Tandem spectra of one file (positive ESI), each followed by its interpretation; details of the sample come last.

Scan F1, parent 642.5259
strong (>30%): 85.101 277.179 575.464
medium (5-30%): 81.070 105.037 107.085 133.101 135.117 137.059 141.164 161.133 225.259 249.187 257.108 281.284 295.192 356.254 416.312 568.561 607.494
Ion C37H72NO7+, likely [M+NH4]+ of C37H68O7; structure open. Eluted at 10.6 min.
Assigned peaks: 81.070 C6H9+; 85.101 C6H13+; 107.085 C8H11+; 133.101 C10H13+; 135.117 C10H15+; 137.059 C8H9O2+; 141.164 C10H21+; 161.133 C12H17+; 225.259 C16H33+; 277.179 C17H25O3+; 281.284 C19H37O+; 295.192 C17H27O4+; 575.464 C36H63O5+; 607.494 C37H67O6+

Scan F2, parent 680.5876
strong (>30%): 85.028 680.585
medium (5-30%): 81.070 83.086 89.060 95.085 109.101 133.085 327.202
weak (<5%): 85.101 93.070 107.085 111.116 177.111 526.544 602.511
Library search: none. No confident formula. Low-mass fragments fit 109.101 C8H13+, 107.085 C8H11+, 95.085 C7H11+, 93.070 C7H9+, 89.060 C4H9O2+, 85.101 C6H13+, 85.028 C4H5O2+, 83.086 C6H11+, 81.070 C6H9+. Eluted at 10.6 min.

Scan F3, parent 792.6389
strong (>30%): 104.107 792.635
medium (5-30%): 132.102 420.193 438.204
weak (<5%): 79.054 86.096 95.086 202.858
Tentative composition C47H86NO8+. Eluted at 10.7 min.
Assigned peaks: 104.107 C5H14NO+; 132.102 C6H14NO2+; 792.635 precursor

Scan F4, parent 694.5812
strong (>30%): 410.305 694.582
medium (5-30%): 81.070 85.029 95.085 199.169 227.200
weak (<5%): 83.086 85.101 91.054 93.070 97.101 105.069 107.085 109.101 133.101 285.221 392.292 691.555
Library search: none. No confident formula. Low-mass fragments fit 133.101 C10H13+, 109.101 C8H13+, 107.085 C8H11+, 105.069 C8H9+, 97.101 C7H13+, 95.085 C7H11+, 93.070 C7H9+, 91.054 C7H7+, 85.101 C6H13+, 85.029 C4H5O2+, 83.086 C6H11+, 81.070 C6H9+. Eluted at 10.7 min.

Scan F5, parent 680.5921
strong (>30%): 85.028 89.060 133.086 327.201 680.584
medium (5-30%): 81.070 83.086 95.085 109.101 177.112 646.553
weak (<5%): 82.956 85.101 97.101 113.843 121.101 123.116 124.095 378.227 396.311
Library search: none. No confident formula. Low-mass fragments fit 121.101 C9H13+, 109.101 C8H13+, 97.101 C7H13+, 95.085 C7H11+, 89.060 C4H9O2+, 85.101 C6H13+, 85.028 C4H5O2+, 83.086 C6H11+, 81.070 C6H9+. Eluted at 10.7 min.

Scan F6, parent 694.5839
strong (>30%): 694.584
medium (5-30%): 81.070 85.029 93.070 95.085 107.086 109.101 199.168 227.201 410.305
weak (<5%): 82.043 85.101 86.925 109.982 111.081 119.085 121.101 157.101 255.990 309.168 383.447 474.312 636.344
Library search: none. Tentative formulas, best first: C37H81N3O6P+, score 0.08. Low-mass fragments fit 157.101 C12H13+, 121.101 C9H13+, 119.085 C9H11+, 109.101 C8H13+, 107.086 C8H11+, 95.085 C7H11+, 93.070 C7H9+, 85.101 C6H13+, 85.029 C4H5O2+, 81.070 C6H9+. Eluted at 10.7 min.

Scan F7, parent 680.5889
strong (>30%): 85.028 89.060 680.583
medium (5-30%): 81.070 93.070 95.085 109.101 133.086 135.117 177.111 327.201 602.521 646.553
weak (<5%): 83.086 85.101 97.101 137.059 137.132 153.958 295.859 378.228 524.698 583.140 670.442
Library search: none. No confident formula. Low-mass fragments fit 137.132 C10H17+, 135.117 C10H15+, 133.086 C6H13O3+, 109.101 C8H13+, 97.101 C7H13+, 95.085 C7H11+, 93.070 C7H9+, 89.060 C4H9O2+, 85.028 C4H5O2+, 83.086 C6H11+, 81.070 C6H9+. Eluted at 10.7 min.

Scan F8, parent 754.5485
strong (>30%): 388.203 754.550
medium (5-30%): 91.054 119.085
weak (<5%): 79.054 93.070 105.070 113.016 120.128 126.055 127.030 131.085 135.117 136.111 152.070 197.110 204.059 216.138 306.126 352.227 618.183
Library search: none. No confident formula. Low-mass fragments fit 119.085 C9H11+, 91.054 C7H7+. Eluted at 10.7 min.

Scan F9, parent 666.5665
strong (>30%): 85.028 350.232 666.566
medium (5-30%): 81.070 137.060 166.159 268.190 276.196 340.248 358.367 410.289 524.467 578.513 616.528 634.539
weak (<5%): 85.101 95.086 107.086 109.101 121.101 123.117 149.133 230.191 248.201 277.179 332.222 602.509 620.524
Tentative composition C40H76NO6+. Eluted at 10.7 min.
Assigned peaks: 81.070 C6H9+; 85.028 C4H5O2+; 95.086 C7H11+; 137.060 C8H9O2+; 166.159 C11H20N+; 248.201 C16H26NO+; 268.190 C15H26NO3+; 276.196 C17H26NO2+; 340.248 C19H34NO4+; 350.232 C20H32NO4+; 358.367 C22H48NO2+; 410.289 C23H40NO5+; 524.467 C32H62NO4+; 578.513 C36H68NO4+; 616.528 C39H70NO4+; 634.539 C39H72NO5+; 666.566 precursor

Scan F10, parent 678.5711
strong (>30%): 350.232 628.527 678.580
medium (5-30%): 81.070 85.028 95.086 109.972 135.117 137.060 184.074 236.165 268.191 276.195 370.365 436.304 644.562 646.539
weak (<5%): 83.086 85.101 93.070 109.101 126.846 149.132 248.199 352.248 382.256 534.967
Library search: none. No confident formula. Low-mass fragments fit 135.117 C10H15+, 95.086 C7H11+, 85.028 C4H5O2+, 81.070 C6H9+. Eluted at 10.7 min.

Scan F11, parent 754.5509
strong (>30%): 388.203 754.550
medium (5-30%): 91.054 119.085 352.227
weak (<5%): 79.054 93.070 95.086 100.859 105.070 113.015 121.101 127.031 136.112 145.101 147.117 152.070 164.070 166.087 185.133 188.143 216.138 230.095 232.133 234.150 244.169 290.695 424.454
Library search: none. No confident formula. Low-mass fragments fit 119.085 C9H11+, 91.054 C7H7+. Eluted at 10.7 min.

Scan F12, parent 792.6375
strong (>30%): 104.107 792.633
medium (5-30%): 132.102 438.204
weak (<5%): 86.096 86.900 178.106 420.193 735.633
Tentative composition C47H86NO8+. Eluted at 10.8 min.
Assigned peaks: 104.107 C5H14NO+; 132.102 C6H14NO2+; 792.633 precursor

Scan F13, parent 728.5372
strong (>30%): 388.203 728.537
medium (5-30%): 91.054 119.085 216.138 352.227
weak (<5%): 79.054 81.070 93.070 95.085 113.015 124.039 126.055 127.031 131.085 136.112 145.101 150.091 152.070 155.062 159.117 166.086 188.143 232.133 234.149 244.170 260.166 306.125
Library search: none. Tentative formulas, best first: C44H75NO5P+, score 0.14. Low-mass fragments fit 119.085 C9H11+, 91.054 C7H7+. Eluted at 10.8 min.

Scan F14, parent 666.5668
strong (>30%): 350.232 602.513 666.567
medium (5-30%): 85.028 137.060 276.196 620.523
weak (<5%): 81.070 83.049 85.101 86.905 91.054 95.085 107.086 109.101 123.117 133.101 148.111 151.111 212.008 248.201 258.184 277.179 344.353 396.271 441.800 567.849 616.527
Tentative composition C40H76NO6+. This scan alone may not settle the call. Eluted at 10.8 min.
Assigned peaks: 85.028 C4H5O2+; 95.085 C7H11+; 137.060 C8H9O2+; 276.196 C17H26NO2+; 344.353 C21H46NO2+; 350.232 C20H32NO4+; 602.513 C38H68NO4+; 620.523 C38H70NO5+; 666.567 precursor

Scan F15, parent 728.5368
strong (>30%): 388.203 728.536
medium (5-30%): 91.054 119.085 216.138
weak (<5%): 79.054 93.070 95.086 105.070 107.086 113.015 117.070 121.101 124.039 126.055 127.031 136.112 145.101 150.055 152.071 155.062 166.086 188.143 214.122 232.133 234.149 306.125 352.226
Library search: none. Tentative formulas, best first: C44H75NO5P+, score 0.12. Low-mass fragments fit 119.085 C9H11+, 91.054 C7H7+. Eluted at 10.9 min.

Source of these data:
Sample origin: Tunicata
Mass spectrometer: 6545 Q-TOF LC/MS
Preparation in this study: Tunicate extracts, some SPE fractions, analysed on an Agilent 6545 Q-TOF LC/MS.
Material: tunicate
Method: Agilent 6545 Q-TOF LC/MS
Project: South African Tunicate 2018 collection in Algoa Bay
